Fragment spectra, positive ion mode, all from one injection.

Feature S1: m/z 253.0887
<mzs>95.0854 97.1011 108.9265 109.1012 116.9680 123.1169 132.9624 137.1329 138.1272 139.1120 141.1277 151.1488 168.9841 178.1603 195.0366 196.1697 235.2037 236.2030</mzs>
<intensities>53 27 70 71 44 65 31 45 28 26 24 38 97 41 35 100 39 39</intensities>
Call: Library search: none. No confident formula. By mass alone: 139.1120 C9H15O+, 123.1169 C9H15+, 109.1012 C8H13+, 97.1011 C7H13+, 95.0854 C7H11+. RT = 917 s

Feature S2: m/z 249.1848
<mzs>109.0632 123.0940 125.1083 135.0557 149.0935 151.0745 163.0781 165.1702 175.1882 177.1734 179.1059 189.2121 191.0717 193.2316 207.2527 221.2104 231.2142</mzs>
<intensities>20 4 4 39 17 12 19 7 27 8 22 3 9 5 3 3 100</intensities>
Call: Composition C16H25O2+; not identified further. A better scan would help confirm this. Some main peaks are unassigned, so the spectrum may be mixed. RT = 907 s

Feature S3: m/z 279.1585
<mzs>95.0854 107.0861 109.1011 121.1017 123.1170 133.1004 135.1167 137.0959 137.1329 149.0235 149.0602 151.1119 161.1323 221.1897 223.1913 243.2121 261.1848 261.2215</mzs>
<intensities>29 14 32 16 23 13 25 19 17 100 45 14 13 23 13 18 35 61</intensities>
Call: C16H23O4+; most likely C16H22O4 as [M+H]+. No structure assigned. Likely class: Benzene and substituted derivatives. Confidence 0.74. RT = 774 s.
Peak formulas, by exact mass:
m/z 161.1323 C12H17+ (loss of C4H6O4)
m/z 151.1119 C10H15O+ (loss of C6H8O3)
m/z 149.0602 C9H9O2+ (loss of C7H14O2)
m/z 149.0235 C8H5O3+ (loss of C8H18O)
m/z 137.1329 C10H17+ (loss of C6H6O4)
m/z 137.0959 C9H13O+ (loss of C7H10O3)
m/z 135.1167 C10H15+ (loss of C6H8O4)
m/z 133.1004 C10H13+ (loss of C6H10O4)
m/z 123.1170 C9H15+ (loss of C7H8O4)
m/z 121.1017 C9H13+ (loss of C7H10O4)
m/z 109.1011 C8H13+ (loss of C8H10O4)
m/z 107.0861 C8H11+ (loss of C8H12O4)
m/z 95.0854 C7H11+ (loss of C9H12O4)

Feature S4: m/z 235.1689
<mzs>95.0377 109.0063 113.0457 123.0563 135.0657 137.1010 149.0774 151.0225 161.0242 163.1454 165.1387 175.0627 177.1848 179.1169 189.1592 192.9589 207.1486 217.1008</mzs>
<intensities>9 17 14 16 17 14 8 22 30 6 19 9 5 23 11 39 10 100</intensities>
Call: Composition C15H23O2+; not identified further. A better scan would help confirm this. Some main peaks are unassigned, so the spectrum may be mixed. RT = 963 s

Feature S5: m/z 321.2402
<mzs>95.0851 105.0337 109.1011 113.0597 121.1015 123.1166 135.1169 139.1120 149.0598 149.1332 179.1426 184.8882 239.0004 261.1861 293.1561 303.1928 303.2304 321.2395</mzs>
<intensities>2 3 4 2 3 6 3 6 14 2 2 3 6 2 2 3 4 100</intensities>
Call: Tentative composition C18H34NaO3+. The call may need more than this one scan. RT = 796 s

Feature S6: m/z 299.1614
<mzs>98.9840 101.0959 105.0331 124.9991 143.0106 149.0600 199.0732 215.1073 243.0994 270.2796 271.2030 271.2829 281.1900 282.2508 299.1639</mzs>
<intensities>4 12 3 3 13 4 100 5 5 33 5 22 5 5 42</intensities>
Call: [M+H]+ of C12H27O6P; best candidate, uncertain: Bis(2-butoxyethyl) hydrogen phosphate, CCCCOCCOP(=O)(O)OCCOCCCC. The call may need more than this one scan. Confidence 0.51. RT = 883 s.
Peak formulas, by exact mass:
m/z 299.1639 precursor
m/z 243.0994 C8H20O6P+ (loss of C4H8)
m/z 199.0732 C6H16O5P+ (loss of C6H12O)
m/z 149.0600 C9H9O2+ (loss of C3H19O4P)
m/z 143.0106 C2H8O5P+ (loss of C10H20O)
m/z 101.0959 C6H13O+ (loss of C6H15O5P)
m/z 98.9840 H4O4P+
Structure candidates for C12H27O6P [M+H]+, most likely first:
Bis(2-butoxyethyl) hydrogen phosphate, CCCCOCCOP(=O)(O)OCCOCCCC, p=0.51
other, p=0.49

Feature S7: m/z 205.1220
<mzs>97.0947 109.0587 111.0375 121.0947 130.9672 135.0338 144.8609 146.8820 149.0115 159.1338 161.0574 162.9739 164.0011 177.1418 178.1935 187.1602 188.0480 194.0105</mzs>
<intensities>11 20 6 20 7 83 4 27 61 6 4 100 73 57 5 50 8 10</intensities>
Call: Composition C13H17O2+; not identified further. A better scan would help confirm this. Some main peaks are unassigned, so the spectrum may be mixed. RT = 979 s

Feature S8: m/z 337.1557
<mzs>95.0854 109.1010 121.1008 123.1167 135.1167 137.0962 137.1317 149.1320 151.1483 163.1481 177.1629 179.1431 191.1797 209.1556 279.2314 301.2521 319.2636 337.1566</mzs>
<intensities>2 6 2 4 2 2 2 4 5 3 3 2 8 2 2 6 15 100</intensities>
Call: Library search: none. No confident formula. By mass alone: 163.1481 C12H19+, 151.1483 C11H19+, 149.1320 C11H17+, 137.0962 C9H13O+, 135.1167 C10H15+, 123.1167 C9H15+, 121.1008 C9H13+, 109.1010 C8H13+, 95.0854 C7H11+. RT = 896 s

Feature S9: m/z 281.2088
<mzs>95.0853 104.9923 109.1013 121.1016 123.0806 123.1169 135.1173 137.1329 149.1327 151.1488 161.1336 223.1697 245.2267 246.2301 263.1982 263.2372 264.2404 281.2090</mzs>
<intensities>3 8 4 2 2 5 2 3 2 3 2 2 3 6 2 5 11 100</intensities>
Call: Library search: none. No confident formula. Neutral losses: H2O to 263.1982. RT = 798 s

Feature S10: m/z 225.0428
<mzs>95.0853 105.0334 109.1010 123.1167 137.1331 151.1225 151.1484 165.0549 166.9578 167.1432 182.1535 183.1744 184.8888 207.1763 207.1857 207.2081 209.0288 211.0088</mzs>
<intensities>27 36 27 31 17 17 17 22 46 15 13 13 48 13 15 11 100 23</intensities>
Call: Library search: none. No confident formula. RT = 954 s

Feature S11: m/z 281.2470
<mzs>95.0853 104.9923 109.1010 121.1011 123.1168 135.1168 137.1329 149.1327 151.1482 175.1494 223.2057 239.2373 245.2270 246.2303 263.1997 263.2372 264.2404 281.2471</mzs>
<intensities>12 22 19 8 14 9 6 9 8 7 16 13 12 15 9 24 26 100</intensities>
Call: Composition C18H33O2+; not identified further. Confidence 0.99. RT = 858 s.
Peak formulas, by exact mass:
m/z 281.2471 precursor
m/z 263.2372 C18H31O+ (loss of H2O)
m/z 245.2270 C18H29+ (loss of 2 H2O)
m/z 239.2373 C16H31O+ (loss of C2H2O)
m/z 223.2057 C15H27O+ (loss of C3H6O)
m/z 151.1482 C11H19+ (loss of C7H14O2)
m/z 149.1327 C11H17+ (loss of C7H16O2)
m/z 137.1329 C10H17+ (loss of C8H16O2)
m/z 135.1168 C10H15+ (loss of C8H18O2)
m/z 123.1168 C9H15+ (loss of C9H18O2)
m/z 121.1011 C9H13+ (loss of C9H20O2)
m/z 109.1010 C8H13+ (loss of C10H20O2)
m/z 95.0853 C7H11+ (loss of C11H22O2)

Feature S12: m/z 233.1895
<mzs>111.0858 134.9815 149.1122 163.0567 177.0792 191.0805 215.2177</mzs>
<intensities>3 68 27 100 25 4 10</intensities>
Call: Composition C16H25O+; not identified further. A better scan would help confirm this. Some main peaks are unassigned, so the spectrum may be mixed. RT = 876 s

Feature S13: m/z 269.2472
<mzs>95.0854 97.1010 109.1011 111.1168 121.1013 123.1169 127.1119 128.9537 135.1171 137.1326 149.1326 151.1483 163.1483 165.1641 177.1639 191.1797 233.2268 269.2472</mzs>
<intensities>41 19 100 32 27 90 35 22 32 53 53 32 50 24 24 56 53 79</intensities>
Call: C17H33O2+; most likely C17H32O2 as [M+H]+. No structure assigned. Confidence 0.84. RT = 838 s.
Peak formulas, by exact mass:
m/z 269.2472 precursor
m/z 233.2268 C17H29+ (loss of 2 H2O)
m/z 191.1797 C14H23+ (loss of C3H10O2)
m/z 165.1641 C12H21+ (loss of C5H12O2)
m/z 151.1483 C11H19+ (loss of C6H14O2)
m/z 137.1326 C10H17+ (loss of C7H16O2)
m/z 135.1171 C10H15+ (loss of C7H18O2)
m/z 127.1119 C8H15O+ (loss of C9H18O)
m/z 123.1169 C9H15+ (loss of C8H18O2)
m/z 121.1013 C9H13+ (loss of C8H20O2)
m/z 111.1168 C8H15+ (loss of C9H18O2)
m/z 109.1011 C8H13+ (loss of C9H20O2)
m/z 97.1010 C7H13+ (loss of C10H20O2)
m/z 95.0854 C7H11+ (loss of C10H22O2)

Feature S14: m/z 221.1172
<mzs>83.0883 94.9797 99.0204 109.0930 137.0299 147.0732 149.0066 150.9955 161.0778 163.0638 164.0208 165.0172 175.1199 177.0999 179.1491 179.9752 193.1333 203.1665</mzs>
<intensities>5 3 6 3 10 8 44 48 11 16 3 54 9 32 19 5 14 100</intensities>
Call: Composition C13H17O3+; not identified further. A better scan would help confirm this. Some main peaks are unassigned, so the spectrum may be mixed. RT = 763 s

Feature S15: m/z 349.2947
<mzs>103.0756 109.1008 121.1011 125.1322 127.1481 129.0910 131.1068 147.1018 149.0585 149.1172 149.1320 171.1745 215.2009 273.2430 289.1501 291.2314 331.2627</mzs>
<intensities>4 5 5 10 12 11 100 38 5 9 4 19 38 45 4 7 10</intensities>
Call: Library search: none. Ranked ion formulas (unconfirmed): C19H41O5+ (score 0.50, explains 81%). Top candidate: [M+H]+ of C19H40O5. Under C19H41O5+: assigned ions: 273.2430 C16H33O3+, 215.2009 C13H27O2+, 171.1745 C11H23O+, 149.1172 C7H17O3+, 147.1018 C7H15O3+, 131.1068 C7H15O2+, 129.0910 C7H13O2+, 127.1481 C9H19+, 125.1322 C9H17+, 121.1011 C9H13+, 109.1008 C8H13+. RT = 845 s

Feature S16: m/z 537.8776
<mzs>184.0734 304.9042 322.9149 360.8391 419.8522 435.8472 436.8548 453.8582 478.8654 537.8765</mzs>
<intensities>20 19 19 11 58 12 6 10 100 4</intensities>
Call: Likely inorganic or metal-containing ion. Confidence 0.80. RT = 880 s

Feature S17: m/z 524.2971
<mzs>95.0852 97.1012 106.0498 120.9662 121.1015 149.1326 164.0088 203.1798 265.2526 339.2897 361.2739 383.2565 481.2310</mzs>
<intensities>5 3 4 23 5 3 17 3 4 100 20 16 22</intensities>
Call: Tentative composition C24H47NO9P+. Confidence 0.50. RT = 953 s.
Peak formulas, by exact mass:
m/z 383.2565 C18H40O6P+ (loss of C6H7NO3)
m/z 361.2739 C23H37O3+ (loss of CH10NO6P)
m/z 339.2897 C21H39O3+ (loss of C3H8NO6P)
m/z 121.1015 C9H13+
m/z 106.0498 C3H8NO3+
m/z 95.0852 C7H11+

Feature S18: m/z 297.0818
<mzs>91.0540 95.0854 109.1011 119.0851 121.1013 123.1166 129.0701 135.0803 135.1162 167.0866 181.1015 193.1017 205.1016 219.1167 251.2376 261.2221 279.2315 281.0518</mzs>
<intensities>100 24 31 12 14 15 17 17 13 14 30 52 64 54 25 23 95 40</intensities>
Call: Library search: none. No confident formula. By mass alone: 95.0854 C7H11+, 91.0540 C7H7+. Commonly read as 91.0540 (benzyl or tropylium), though other structures fit. RT = 959 s

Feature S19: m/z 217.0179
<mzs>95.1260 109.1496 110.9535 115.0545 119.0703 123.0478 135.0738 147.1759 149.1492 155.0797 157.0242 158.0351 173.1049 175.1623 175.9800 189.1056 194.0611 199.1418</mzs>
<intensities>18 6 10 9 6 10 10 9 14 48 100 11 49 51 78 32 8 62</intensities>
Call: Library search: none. No confident formula. RT = 762 s

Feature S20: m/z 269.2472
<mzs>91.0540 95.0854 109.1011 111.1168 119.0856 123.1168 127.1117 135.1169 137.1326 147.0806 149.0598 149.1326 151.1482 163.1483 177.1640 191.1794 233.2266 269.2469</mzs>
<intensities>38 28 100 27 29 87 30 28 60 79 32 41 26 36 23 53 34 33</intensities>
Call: C17H33O2+; most likely C17H32O2 as [M+H]+. No structure assigned. Confidence 0.85. RT = 777 s.
Peak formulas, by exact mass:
m/z 269.2469 precursor
m/z 233.2266 C17H29+ (loss of 2 H2O)
m/z 191.1794 C14H23+ (loss of C3H10O2)
m/z 151.1482 C11H19+ (loss of C6H14O2)
m/z 137.1326 C10H17+ (loss of C7H16O2)
m/z 135.1169 C10H15+ (loss of C7H18O2)
m/z 127.1117 C8H15O+ (loss of C9H18O)
m/z 123.1168 C9H15+ (loss of C8H18O2)
m/z 119.0856 C9H11+ (loss of C8H22O2)
m/z 111.1168 C8H15+ (loss of C9H18O2)
m/z 109.1011 C8H13+ (loss of C9H20O2)
m/z 95.0854 C7H11+ (loss of C10H22O2)
m/z 91.0540 C7H7+ (loss of C10H26O2)

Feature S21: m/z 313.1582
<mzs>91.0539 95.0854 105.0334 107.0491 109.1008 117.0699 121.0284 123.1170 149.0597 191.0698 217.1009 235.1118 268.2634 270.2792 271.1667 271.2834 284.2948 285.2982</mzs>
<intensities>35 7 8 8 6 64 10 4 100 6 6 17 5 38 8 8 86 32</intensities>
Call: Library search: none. No confident formula. Neutral losses: C6H6 to 235.1118. By mass alone: 117.0699 C9H9+, 109.1008 C8H13+, 107.0491 C7H7O+, 95.0854 C7H11+, 91.0539 C7H7+. Commonly read as 91.0539 (benzyl or tropylium), though other structures fit. RT = 988 s

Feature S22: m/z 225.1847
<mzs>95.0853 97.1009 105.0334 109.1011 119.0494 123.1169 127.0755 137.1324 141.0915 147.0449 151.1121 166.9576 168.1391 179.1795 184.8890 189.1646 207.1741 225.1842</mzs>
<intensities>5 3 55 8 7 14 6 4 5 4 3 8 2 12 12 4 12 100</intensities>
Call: Composition C14H25O2+; not identified further. RT = 807 s

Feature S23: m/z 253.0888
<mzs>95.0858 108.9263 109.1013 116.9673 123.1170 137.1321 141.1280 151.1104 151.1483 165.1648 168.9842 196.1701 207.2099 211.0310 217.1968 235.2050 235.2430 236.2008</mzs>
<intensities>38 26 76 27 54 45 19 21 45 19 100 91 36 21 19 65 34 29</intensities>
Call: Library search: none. No confident formula. By mass alone: 123.1170 C9H15+, 109.1013 C8H13+, 95.0858 C7H11+. RT = 981 s

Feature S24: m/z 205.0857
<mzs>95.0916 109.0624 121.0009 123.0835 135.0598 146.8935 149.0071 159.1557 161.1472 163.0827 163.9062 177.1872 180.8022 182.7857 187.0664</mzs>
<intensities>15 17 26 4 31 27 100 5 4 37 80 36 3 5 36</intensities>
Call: Composition C12H13O3+; not identified further. A better scan would help confirm this. Some main peaks are unassigned, so the spectrum may be mixed. RT = 823 s

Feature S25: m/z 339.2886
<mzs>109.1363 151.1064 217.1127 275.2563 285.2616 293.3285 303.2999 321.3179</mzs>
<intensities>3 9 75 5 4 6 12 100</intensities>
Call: Composition C21H39O3+; not identified further. A better scan would help confirm this. Some main peaks are unassigned, so the spectrum may be mixed. RT = 914 s

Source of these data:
Organism: Homo sapiens
Acquired on: LTQ Orbitrap Velos
Run details: material: Calu-3 2B4 cells; treatment: mock infection; method: lipidomics, positive mode; time: 0 hours
Dataset: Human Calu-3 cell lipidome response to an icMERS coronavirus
